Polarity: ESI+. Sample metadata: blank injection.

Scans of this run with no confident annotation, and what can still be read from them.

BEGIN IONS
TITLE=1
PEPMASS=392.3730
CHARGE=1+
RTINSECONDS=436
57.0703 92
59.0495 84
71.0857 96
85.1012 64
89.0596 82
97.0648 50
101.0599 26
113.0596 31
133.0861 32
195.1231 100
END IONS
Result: C22H50NO4+; most likely C22H46O4 as [M+NH4]+. No structure assigned. A better scan would help confirm this. Estimated probability 0.87.
Chance of each structure for C22H46O4 [M+NH4]+: 2-[2-(2-hexadecoxyethoxy)ethoxy]ethanol, CCCCCCCCCCCCCCCCOCCOCCOCCO 0.42; 2-[2-[2-(2-hexyldecoxy)ethoxy]ethoxy]ethanol, CCCCCCCCC(CCCCCC)COCCOCCOCCO 0.03; not listed 0.55
Annotated peaks: 57.0703: C4H9+; 59.0495: C3H7O+; 71.0857: C5H11+; 85.1012: C6H13+; 97.0648: C6H9O+; 101.0599: C5H9O2+; 113.0596: C6H9O2+

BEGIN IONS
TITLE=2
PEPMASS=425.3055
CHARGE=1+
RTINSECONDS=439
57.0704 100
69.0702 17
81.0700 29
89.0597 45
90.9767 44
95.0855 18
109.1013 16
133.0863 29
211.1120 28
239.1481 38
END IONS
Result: C28H41O3+; most likely C28H40O3 as [M+H]+. No structure assigned. Estimated probability 0.78.
Annotated peaks: 57.0704: C4H9+; 69.0702: C5H9+; 81.0700: C6H9+; 95.0855: C7H11+; 109.1013: C8H13+; 211.1120: C15H15O+

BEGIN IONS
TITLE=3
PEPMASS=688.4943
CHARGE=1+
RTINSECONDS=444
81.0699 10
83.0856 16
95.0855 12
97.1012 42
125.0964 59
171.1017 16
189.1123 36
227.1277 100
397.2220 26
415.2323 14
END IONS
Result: Low-mass fragments fit 171.1017 C9H15O3+, 125.0964 C8H13O+, 97.1012 C7H13+, 95.0855 C7H11+, 83.0856 C6H11+, 81.0699 C6H9+.

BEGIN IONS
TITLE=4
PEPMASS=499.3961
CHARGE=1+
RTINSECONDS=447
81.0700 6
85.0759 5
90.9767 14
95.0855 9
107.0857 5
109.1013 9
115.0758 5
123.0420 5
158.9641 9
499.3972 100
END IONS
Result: C27H56NaO6+; most likely C27H56O6 as [M+Na]+. No structure assigned. Likely class: Organooxygen compounds. This ion alone may not settle the call. Estimated probability 0.92.
Annotated peaks: 81.0700: C6H9+; 95.0855: C7H11+; 107.0857: C8H11+; 109.1013: C8H13+; 115.0758: C6H11O2+; 499.3972: C27H56NaO6+ (precursor)

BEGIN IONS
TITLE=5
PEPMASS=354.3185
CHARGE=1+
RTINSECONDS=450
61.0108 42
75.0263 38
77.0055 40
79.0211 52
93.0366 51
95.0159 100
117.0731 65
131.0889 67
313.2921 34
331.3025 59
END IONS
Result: Not annotated.

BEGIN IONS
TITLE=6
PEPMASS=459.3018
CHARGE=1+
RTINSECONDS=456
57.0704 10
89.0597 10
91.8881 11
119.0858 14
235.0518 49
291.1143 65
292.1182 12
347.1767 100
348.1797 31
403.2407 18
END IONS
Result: C28H44O3P+; most likely C28H43O3P as [M+H]+. No structure assigned. Likely class: Benzene and substituted derivatives. Estimated probability 0.88.
Chance of each structure for C28H43O3P [M+H]+: bis(2,4-ditert-butylphenyl) hydrogen phosphite, CC(C)(C)c1ccc(OP(O)Oc2ccc(C(C)(C)C)cc2C(C)(C)C)c(C(C)(C)C)c1 0.49; bis(3,5-ditert-butylphenyl) hydrogen phosphite, CC(C)(C)c1cc(OP(O)Oc2cc(C(C)(C)C)cc(C(C)(C)C)c2)cc(C(C)(C)C)c1 0.03; bis(3,4-ditert-butylphenyl) hydrogen phosphite, CC(C)(C)c1ccc(OP(O)Oc2ccc(C(C)(C)C)c(C(C)(C)C)c2)cc1C(C)(C)C 0.03; not listed 0.45
Annotated peaks: 57.0704: C4H9+; 119.0858: C9H11+; 235.0518: C12H12O3P+; 291.1143: C16H20O3P+ (C12H24 lost); 347.1767: C20H28O3P+ (C8H16 lost); 403.2407: C24H36O3P+ (C4H8 lost)

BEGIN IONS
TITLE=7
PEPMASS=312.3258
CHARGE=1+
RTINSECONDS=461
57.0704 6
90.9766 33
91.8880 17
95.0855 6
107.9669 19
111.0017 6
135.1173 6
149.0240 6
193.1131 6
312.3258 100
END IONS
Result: Low-mass fragments fit 95.0855 C7H11+, 57.0704 C4H9+.

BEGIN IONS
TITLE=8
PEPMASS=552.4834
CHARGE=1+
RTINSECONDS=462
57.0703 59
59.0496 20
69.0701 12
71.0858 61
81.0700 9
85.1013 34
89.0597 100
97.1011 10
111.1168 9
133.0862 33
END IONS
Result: Tentatively CCCCCCCCCCCCCCCCCCOCCOCCOCCOCCOCCOCCO or a related isomer (C30H62O7, [M+NH4]+). Estimated probability 0.62.
Chance of each structure for C30H62O7 [M+NH4]+: CCCCCCCCCCCCCCCCCCOCCOCCOCCOCCOCCOCCO 0.62; not listed 0.38
Annotated peaks: 57.0703: C4H9+; 59.0496: C3H7O+; 69.0701: C5H9+; 71.0858: C5H11+; 81.0700: C6H9+; 85.1013: C6H13+; 97.1011: C7H13+; 111.1168: C8H15+

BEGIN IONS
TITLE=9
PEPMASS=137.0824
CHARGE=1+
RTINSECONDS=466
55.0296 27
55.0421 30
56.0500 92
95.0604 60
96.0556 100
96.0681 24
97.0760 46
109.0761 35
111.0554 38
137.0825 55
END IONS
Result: Tentative formulas, best first: C6H9N4+ (90% of fragment height). If right, neutral C6H8N4, [M+H]+. Under C6H9N4+: fragments: 97.0760 C5H9N2+, 96.0556 C4H6N3+, 95.0604 C5H7N2+, 56.0500 C3H6N+, 55.0296 C2H3N2+.

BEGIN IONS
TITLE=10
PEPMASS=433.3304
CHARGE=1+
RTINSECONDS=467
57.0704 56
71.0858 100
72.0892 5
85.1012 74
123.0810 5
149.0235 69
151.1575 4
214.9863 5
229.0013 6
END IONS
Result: C27H45O4+; most likely C27H44O4 as [M+H]+. No structure assigned. Likely class: Benzene and substituted derivatives. Estimated probability 0.91.
Chance of each structure for C27H44O4 [M+H]+: CC(C)CCCCCCCOC(=O)c1ccccc1C(=O)OCCCCCCC(C)C 0.14; 2-O-decyl 1-O-nonyl benzene-1,2-dicarboxylate, CCCCCCCCCCOC(=O)c1ccccc1C(=O)OCCCCCCCCC 0.09; not listed 0.77
Annotated peaks: 57.0704: C4H9+; 71.0858: C5H11+; 85.1012: C6H13+; 149.0235: C8H5O3+

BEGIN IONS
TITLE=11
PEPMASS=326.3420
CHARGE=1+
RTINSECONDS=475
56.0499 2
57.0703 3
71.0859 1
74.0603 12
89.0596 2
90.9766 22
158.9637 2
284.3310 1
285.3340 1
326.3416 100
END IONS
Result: Best ion formula, uncertain: C21H44NO+. The call may need more than this one scan.

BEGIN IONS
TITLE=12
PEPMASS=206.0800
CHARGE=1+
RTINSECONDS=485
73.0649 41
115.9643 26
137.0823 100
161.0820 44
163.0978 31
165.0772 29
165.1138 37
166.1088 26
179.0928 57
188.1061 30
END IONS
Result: Low-mass fragments fit 161.0820 C8H9N4+, 137.0823 C6H9N4+, 73.0649 C4H9O+.

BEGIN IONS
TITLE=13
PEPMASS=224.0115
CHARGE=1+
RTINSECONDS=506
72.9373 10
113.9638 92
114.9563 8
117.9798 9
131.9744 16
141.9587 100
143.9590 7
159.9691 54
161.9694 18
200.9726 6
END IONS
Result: Likely inorganic or metal-containing ion. Estimated probability 0.80.

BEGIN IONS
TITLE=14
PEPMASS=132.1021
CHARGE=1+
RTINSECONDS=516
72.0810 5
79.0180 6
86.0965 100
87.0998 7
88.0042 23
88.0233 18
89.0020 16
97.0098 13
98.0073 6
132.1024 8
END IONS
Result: Tentatively Leucine, CC(C)CC(N)C(=O)O or a related isomer (C6H13NO2, [M+H]+). Likely class: Carboxylic acids and derivatives. Estimated probability 0.65.
Chance of each structure for C6H13NO2 [M+H]+: Leucine, CC(C)CC(N)C(=O)O 0.65; Isoleucine, CCC(C)C(N)C(=O)O 0.08; not listed 0.27
Annotated peaks: 72.0810: C4H10N+ (C2H4O2 lost); 86.0965: C5H12N+ (CH2O2 lost); 132.1024: C6H14NO2+ (precursor)

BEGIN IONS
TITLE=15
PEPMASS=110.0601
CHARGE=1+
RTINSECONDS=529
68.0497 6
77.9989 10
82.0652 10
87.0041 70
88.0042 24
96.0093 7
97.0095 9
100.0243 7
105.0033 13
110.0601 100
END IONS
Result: Best ion formula, uncertain: C6H8NO+. Possibly formed in the source.

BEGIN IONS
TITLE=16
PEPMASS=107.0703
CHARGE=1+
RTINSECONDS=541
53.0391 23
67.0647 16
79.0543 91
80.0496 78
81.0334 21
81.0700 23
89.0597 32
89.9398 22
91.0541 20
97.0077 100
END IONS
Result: Composition C4H11O3+; not identified further. Some main peaks are unassigned, so the spectrum may be mixed.

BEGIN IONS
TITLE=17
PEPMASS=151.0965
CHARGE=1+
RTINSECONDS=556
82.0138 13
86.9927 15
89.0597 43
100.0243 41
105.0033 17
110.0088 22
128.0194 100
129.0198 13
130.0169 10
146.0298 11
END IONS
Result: Composition C6H15O4+; not identified further. Some main peaks are unassigned, so the spectrum may be mixed.

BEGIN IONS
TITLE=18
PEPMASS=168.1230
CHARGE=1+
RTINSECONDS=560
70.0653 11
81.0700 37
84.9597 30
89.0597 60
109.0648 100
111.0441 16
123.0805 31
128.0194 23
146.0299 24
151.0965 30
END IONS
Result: Composition C6H18NO4+; not identified further. Some main peaks are unassigned, so the spectrum may be mixed.

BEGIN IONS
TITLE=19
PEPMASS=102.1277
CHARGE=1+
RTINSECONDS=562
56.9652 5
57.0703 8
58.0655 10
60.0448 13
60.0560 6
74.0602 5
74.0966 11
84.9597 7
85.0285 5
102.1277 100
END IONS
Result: Best ion formula, uncertain: C6H16N+.

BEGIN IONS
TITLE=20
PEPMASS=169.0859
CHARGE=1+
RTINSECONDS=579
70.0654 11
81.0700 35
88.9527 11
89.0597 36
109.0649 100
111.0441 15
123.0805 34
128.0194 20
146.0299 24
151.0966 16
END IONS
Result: Mass differences fit C2H4O2 to 109.0649. Low-mass fragments fit 111.0441 C6H7O2+, 109.0649 C7H9O+, 89.0597 C4H9O2+, 81.0700 C6H9+. Often a marker: 89.0597 (polyethylene glycol unit); isomers are possible.

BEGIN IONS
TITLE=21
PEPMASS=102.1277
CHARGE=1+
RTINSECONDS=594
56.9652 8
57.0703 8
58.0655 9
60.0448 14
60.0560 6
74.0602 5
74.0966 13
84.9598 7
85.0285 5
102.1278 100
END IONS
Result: Best ion formula, uncertain: C6H16N+.
